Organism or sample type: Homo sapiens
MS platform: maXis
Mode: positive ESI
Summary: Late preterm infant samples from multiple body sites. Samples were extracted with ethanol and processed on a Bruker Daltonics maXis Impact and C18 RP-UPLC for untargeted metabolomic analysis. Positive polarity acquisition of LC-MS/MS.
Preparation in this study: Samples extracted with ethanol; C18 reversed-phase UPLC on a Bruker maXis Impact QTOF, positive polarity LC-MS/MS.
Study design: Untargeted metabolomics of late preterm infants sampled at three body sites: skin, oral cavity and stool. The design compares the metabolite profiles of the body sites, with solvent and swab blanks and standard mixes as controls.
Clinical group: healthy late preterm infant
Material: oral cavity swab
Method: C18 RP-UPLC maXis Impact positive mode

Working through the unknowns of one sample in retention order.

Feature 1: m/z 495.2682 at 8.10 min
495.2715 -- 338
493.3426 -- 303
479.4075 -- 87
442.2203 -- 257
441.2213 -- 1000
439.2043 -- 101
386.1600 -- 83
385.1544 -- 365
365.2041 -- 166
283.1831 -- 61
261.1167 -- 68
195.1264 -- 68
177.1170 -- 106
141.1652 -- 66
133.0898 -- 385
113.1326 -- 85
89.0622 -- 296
Best ion formula, uncertain: C30H40O4P+. A better scan would help confirm this.
Candidates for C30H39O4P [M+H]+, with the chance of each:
- 25% tris(4-tert-butylphenyl) phosphate, CC(C)(C)c1ccc(OP(=O)(Oc2ccc(C(C)(C)C)cc2)Oc2ccc(C(C)(C)C)cc2)cc1
- 9% tris[4-(2-methylpropyl)phenyl] phosphate, CC(C)Cc1ccc(OP(=O)(Oc2ccc(CC(C)C)cc2)Oc2ccc(CC(C)C)cc2)cc1
- 4% Tris(tert-butylphenyl) phosphate, CC(C)(C)c1ccccc1OP(=O)(Oc1ccccc1C(C)(C)C)Oc1ccccc1C(C)(C)C
- 62% something else

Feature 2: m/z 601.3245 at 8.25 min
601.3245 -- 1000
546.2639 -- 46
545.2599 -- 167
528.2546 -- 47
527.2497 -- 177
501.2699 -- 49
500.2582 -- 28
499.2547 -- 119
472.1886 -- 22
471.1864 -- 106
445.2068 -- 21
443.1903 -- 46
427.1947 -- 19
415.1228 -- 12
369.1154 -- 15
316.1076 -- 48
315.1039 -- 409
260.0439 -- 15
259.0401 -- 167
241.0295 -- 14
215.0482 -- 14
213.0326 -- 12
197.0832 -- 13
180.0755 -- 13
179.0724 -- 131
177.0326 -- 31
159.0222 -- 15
Candidate ion formulas, none certain: C30H49O12+, score 0.26. Mass differences fit C4H8 to 545.2599.

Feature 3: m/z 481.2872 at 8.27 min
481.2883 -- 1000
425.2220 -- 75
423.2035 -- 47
Best ion formula, uncertain: C32H37N2O2+. A better scan would help confirm this.
Candidates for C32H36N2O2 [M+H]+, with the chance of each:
- 6% 4-[4-(4-butoxyanilino)phenyl]-N-(4-butoxyphenyl)aniline, CCCCOc1ccc(Nc2ccc(-c3ccc(Nc4ccc(OCCCC)cc4)cc3)cc2)cc1
- 5% CCCCn1c2cc3c(=O)c4c(C)cc(C)cc4n(CCCC)c3cc2c(=O)c2c(C)cc(C)cc21
- 3% 2,5,9-tributyl-12H-quinolino[2,3-b]acridine-7,14-dione, CCCCc1ccc2[nH]c3cc4c(=O)c5cc(CCCC)ccc5n(CCCC)c4cc3c(=O)c2c1
- 86% something else

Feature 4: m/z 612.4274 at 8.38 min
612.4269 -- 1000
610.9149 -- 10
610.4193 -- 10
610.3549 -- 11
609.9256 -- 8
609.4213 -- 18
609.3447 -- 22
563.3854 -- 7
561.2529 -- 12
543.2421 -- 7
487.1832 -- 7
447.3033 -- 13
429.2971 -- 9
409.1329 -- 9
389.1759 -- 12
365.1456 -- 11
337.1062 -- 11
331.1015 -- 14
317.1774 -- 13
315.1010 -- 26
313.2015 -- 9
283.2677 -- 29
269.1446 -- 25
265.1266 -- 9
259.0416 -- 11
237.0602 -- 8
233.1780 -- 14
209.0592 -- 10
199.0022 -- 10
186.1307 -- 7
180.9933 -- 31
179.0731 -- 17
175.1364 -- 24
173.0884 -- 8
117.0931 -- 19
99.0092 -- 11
Low-mass fragments fit 117.0931 C6H13O2+, 99.0092 C4H3O3+.

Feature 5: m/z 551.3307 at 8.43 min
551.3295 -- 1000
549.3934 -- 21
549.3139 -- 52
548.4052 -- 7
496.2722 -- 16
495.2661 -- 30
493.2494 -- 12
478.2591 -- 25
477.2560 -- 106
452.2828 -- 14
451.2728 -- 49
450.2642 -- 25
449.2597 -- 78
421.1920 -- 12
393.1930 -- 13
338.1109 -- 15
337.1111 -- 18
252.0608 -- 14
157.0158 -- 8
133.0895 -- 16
Ion C33H44FN2O4+, likely [M+H]+ of C33H43FN2O4; structure open. A better scan would help confirm this.
Candidates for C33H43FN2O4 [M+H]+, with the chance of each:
- 27% Cc1nc2c(cc(C3CCC(C)(C)CC3)n2C)c(-c2cc(F)c3c(c2C)CCCO3)c1C(OC(C)(C)C)C(=O)O
- 73% something else

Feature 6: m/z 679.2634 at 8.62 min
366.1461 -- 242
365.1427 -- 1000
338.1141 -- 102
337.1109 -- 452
Candidate ion formulas, none certain: C33H43O15+, score 0.21.

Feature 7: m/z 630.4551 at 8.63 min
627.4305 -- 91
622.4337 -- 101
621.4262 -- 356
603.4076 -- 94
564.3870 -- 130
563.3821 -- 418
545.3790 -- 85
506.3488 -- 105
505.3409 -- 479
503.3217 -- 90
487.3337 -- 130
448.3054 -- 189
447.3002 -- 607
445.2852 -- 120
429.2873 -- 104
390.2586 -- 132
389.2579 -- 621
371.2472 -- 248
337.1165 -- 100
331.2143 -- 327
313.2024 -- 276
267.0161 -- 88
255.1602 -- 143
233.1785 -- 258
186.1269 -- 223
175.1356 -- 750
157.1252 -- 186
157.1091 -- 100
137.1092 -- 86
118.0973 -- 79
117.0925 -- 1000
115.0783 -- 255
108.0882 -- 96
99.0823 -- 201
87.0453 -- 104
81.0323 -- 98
Best ion formula, uncertain: C32H65NNaO9+. Another ion of the same compound would help confirm this.

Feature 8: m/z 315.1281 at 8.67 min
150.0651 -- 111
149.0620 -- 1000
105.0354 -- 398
Candidate ion formulas, none certain: C16H19N4OS+, score 0.54. Top candidate: [M+H]+ of C16H18N4OS.
